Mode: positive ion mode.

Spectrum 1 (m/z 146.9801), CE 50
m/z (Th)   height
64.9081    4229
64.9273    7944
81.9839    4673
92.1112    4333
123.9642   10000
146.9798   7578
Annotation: Reads as inorganic or metal-containing ion. Eluted at 140 s.

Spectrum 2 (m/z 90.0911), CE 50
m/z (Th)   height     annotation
44.0494    10000      C2H6N+
72.0809    4226       C4H10N+
78.0617    1180
90.0912    5093       C4H12NO+ precursor
Annotation: Likely formula C4H11NO ([M+H]+, ion C4H12NO+). The spectrum may be mixed. Eluted at 142 s.
Candidates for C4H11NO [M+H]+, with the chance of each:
  Dimethylethanolamine, CN(C)CCO, p=30%
  2-(ethylamino)ethanol, CCNCCO, p=4%
  other, p=66%

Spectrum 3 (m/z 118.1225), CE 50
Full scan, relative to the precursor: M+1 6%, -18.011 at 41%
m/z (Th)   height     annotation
44.0495    1198       C2H6N+
45.0335    467        C2H5O+
48.0722    354
55.0544    317        C4H7+
58.0652    877        C3H8N+
59.0728    1797
72.0808    3811       C4H10N+
74.0965    495        C4H12N+
78.0843    340
86.0962    536        C5H12N+
87.9367    318
100.1119   3269       C6H14N+
118.1226   10000      C6H16NO+ precursor
Annotation: [M+H]+ of C6H15NO; a weak lead is N,N-Diethylethanolamine, CCN(CC)CCO or something close to it. Likely class: Organonitrogen compounds. Eluted at 140 s.
Candidates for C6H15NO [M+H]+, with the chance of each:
  N,N-Diethylethanolamine, CCN(CC)CCO, p=43%
  other, p=57%

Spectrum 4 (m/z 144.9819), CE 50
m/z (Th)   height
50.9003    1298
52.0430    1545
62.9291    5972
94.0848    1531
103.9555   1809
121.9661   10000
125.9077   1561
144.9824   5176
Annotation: Reads as inorganic or metal-containing ion. Eluted at 142 s.

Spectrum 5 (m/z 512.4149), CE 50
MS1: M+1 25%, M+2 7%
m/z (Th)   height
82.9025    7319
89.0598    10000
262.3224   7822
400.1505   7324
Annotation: Tentative composition C26H58NO8+. A better scan would help confirm this. Much of the strong signal is not assigned to this ion. Eluted at 142 s.

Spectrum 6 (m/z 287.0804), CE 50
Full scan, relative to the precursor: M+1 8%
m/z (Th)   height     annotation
81.0702    2898       C6H9+
82.0339    1890
97.0051    4714       CH6O3P+
111.0207   2124       C2H8O3P+
172.8908   1576
177.0679   6226       C7H14O3P+
180.0805   10000
247.1773   1830
Annotation: Likely formula C9H20O6P2 ([M+H]+, ion C9H21O6P2+). Eluted at 139 s.
Candidates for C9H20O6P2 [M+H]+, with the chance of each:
  CCC1(COP(C)(=O)OC)COP(C)(=O)OC1, p=39%
  other, p=61%

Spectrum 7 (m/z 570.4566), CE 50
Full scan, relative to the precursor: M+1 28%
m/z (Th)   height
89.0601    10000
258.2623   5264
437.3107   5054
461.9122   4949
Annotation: Tentative composition C29H64NO9+. A better scan would help confirm this. Much of the strong signal is not assigned to this ion. Eluted at 140 s.

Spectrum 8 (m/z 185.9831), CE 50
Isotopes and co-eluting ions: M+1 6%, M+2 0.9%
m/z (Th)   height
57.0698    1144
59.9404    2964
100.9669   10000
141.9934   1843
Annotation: Reads as inorganic or metal-containing ion. Eluted at 143 s.

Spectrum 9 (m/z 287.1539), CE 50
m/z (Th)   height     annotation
81.0697    1730       C6H9+
97.0052    3103
99.0804    1569
177.0679   5645
180.0807   10000      C13H10N+
181.0886   2175       C13H11N+•
Annotation: Tentative composition C20H19N2+. A better scan would help confirm this. The spectrum may be mixed. Eluted at 142 s.
Candidates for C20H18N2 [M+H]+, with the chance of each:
  N-(benzhydrylideneamino)-N-methylaniline, CN(N=C(c1ccccc1)c1ccccc1)c1ccccc1, p=17%
  other, p=83%

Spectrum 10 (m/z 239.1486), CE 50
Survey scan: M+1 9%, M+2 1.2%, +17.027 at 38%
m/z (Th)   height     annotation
59.0490    1069       C3H7O+
79.9498    911
89.0596    10000      C4H9O2+
133.0864   2495       C6H13O3+
Annotation: Likely formula C10H22O6 ([M+H]+, ion C10H23O6+). Eluted at 143 s.
Candidates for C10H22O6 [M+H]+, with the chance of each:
  pentaethylene glycol, OCCOCCOCCOCCOCCO, p=36%
  other, p=64%

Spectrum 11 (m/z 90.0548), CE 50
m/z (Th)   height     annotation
44.0494    10000      C2H6N+
72.0808    4619
90.0550    1490       C3H8NO2+ precursor
Annotation: [M+H]+ of C3H7NO2; best candidate, uncertain: Alanine, CC(N)C(=O)O. Likely class: Carboxylic acids and derivatives. Eluted at 140 s.
Candidates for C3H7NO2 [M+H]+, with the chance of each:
  Alanine, CC(N)C(=O)O, p=51%
  Sarcosine, CNCC(=O)O, p=13%
  other, p=36%

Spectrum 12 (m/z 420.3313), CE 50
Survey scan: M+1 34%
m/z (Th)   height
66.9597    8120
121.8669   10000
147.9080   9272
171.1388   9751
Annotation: Tentative composition C22H46NO6+. A better scan would help confirm this. Much of the strong signal is not assigned to this ion. Eluted at 140 s.

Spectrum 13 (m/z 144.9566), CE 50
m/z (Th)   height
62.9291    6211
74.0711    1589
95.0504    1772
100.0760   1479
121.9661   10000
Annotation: Reads as inorganic or metal-containing ion. A better scan would help confirm this. The spectrum may be mixed. Eluted at 141 s.

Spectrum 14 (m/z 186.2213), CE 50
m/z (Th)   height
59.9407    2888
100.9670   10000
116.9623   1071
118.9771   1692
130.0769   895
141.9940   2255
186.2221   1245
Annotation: Tentative composition C12H28N+. A better scan would help confirm this. Much of the strong signal is not assigned to this ion. The spectrum may be mixed. Eluted at 142 s.

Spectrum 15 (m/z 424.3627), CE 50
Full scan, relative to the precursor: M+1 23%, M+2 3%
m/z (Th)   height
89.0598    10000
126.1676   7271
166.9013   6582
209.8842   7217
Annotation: Tentative composition C22H50NO6+. A better scan would help confirm this. Much of the strong signal is not assigned to this ion. Eluted at 141 s.

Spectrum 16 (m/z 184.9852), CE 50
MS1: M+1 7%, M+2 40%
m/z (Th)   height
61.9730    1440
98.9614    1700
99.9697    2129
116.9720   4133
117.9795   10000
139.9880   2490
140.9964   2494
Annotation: Reads as inorganic or metal-containing ion. Eluted at 143 s.

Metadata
Mass spectrometer: Thermo Orbitrap Exploris 240
Sample metadata: run type: blank
Dataset: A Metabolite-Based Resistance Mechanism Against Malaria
